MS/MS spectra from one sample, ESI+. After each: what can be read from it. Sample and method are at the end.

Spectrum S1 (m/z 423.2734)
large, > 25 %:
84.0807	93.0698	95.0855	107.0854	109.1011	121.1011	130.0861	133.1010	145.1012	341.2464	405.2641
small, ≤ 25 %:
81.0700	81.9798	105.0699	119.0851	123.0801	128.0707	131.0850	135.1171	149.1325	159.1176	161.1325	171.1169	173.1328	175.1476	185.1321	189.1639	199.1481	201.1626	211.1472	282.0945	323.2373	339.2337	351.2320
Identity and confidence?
Precursor loses H2O to 405.2641. Fragments with one fitting formula: 173.1328 C13H17+, 171.1169 C13H15+, 161.1325 C12H17+, 159.1176 C12H15+, 149.1325 C11H17+, 145.1012 C11H13+, 135.1171 C10H15+, 133.1010 C10H13+, 131.0850 C10H11+, 130.0861 C6H12NO2+, 128.0707 C6H10NO2+, 121.1011 C9H13+, 119.0851 C9H11+, 109.1011 C8H13+, 107.0854 C8H11+, 105.0699 C8H9+, 95.0855 C7H11+, 93.0698 C7H9+, 84.0807 C5H10N+, 81.0700 C6H9+. Tentative formulas, best first: C25H35N4O2+, score 0.37. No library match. It comes off at 4.9 min.

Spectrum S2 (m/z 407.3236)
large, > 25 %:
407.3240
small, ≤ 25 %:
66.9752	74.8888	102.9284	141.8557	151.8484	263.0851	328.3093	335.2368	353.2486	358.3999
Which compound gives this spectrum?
The ion is C22H44N2NaO3+. This ion alone may not settle the call. It comes off at 4.9 min.

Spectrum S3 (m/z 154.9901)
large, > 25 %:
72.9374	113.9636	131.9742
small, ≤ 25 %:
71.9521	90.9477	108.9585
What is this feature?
Reads as inorganic or metal-containing ion. (p = 0.80). It comes off at 4.9 min.

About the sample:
Organism or sample type: Mus musculus
Acquired on: Q Exactive
Time: day 48
Material: feces
Treatment: vehicle (borate-buffered saline)
Method: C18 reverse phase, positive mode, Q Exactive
Social defeat: SD
Setting: normal light:dark cycle
Latitude and longitude as deposited: 40.10 N, 107.25 W
Strain: C57BL/6N
Title: ONR Primary - Stool
Keywords: GNPS, stool, sleep, metabolomics
